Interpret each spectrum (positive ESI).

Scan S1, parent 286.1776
ABUNDANT (> 30 %): 146.0587 [C9H8NO+],175.0629,186.0556 [C11H8NO2+],188.0699 [C11H10NO2+ (loss of C7H14)]
LESS ABUNDANT (5–30 %): 132.0402,147.0669,158.0576,159.0708,162.0566 [C9H8NO2+],174.0565 [C10H8NO2+],176.0671,184.0763 [C12H10NO+],187.0552,189.0781,198.1023,200.0714 [C12H10NO2+ (loss of C6H14)],201.0819,202.0853 [C12H12NO2+ (loss of C6H12)],270.1325
LOW ABUNDANCE (≤ 5 %): 110.0662,129.0594,130.0614,144.0763,160.0601,185.0813,190.0736,192.0631,238.1016
Interpretation: Tentative composition C18H24NO2+. Confidence 0.59. Eluted at 435 s.
Chance of each structure for C18H23NO2 [M+H]+: 1-hydroxy-2-(non-1-en-1-yl)quinolin-4-one, CCCCCCCC=Cc1cc(=O)c2ccccc2n1O, p=0.21 | 3-(3-cyclohexylpropyl)-4-hydroxy-1H-quinolin-2-one, O=c1[nH]c2ccccc2c(O)c1CCCC1CCCCC1, p=0.03 | not listed, p=0.76

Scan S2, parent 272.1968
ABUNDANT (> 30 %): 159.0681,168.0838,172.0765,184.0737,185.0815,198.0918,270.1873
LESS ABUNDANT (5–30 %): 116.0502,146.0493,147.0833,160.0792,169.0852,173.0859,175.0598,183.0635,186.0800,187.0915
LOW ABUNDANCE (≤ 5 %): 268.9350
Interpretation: Likely magnesium adduct ion: MgC13H27N3Na+. This scan alone may not settle the call. Confidence 0.64. Eluted at 435 s.

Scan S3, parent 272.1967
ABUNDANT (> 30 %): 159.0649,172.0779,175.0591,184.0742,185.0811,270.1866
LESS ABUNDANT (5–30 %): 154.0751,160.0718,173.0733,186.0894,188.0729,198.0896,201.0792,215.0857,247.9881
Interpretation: Likely magnesium adduct ion: MgC13H27N3Na+. This scan alone may not settle the call. Confidence 0.59. Eluted at 441 s.

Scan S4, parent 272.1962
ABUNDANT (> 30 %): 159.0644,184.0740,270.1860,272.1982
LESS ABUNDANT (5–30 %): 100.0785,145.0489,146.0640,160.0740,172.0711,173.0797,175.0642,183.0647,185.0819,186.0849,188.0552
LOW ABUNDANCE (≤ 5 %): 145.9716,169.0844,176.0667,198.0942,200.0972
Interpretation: Likely magnesium adduct ion: MgC13H27N3Na+. This scan alone may not settle the call. Confidence 0.51. Eluted at 446 s.

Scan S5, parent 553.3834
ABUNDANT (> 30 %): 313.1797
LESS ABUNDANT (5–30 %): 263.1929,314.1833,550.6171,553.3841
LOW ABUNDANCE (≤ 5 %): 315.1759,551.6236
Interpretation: Ion C30H58NaO5S+, likely [M+Na]+ of C30H58O5S; structure open. Confidence 0.70. Eluted at 466 s.
Chance of each structure for C30H58O5S [M+Na]+: Didodecyl 3,3'-sulphinylbispropionate, CCCCCCCCCCCCOC(=O)CC[S+]([O-])CCC(=O)OCCCCCCCCCCCC, p=0.37 | not listed, p=0.63

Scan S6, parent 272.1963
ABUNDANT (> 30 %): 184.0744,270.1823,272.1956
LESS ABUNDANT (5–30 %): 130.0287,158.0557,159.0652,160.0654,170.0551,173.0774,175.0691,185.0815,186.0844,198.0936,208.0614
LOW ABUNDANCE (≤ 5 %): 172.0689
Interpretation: Likely magnesium adduct ion: MgC13H27N3Na+. This scan alone may not settle the call. Confidence 0.63. Eluted at 467 s.

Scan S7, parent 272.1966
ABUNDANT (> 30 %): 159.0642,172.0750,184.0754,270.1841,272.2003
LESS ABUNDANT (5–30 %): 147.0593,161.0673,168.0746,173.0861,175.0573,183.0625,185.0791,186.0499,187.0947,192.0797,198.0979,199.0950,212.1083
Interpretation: Likely magnesium adduct ion: MgC13H27N3Na+. This scan alone may not settle the call. Confidence 0.59. Eluted at 486 s.

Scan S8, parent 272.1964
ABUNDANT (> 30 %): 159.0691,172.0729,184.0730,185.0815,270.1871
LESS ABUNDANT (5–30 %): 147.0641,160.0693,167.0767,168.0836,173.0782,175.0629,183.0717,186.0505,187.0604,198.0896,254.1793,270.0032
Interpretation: Likely magnesium adduct ion: MgC13H27N3Na+. This scan alone may not settle the call. Confidence 0.61. Eluted at 490 s.

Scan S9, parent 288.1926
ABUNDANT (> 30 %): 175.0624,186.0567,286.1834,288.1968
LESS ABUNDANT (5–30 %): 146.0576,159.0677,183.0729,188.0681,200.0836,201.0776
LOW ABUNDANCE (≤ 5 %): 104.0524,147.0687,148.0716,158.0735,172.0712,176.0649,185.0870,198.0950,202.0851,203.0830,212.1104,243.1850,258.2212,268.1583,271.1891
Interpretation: Tentative composition C18H26NO2+. Eluted at 500 s.

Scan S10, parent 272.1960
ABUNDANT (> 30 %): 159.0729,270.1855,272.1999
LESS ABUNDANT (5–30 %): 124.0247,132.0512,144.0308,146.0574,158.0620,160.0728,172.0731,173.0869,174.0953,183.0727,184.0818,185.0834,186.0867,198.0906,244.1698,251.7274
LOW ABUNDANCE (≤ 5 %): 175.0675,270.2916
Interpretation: Likely magnesium adduct ion: MgC13H27N3Na+. This scan alone may not settle the call. Confidence 0.69. Eluted at 502 s.

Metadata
Species: Pseudomonas aeruginosa
Acquired on: microTOF LC
Preparation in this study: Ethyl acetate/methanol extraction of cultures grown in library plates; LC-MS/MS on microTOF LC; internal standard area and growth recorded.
Extract: ethyl acetate/methanol
Genotype: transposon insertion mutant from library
Strain: PA14
Study: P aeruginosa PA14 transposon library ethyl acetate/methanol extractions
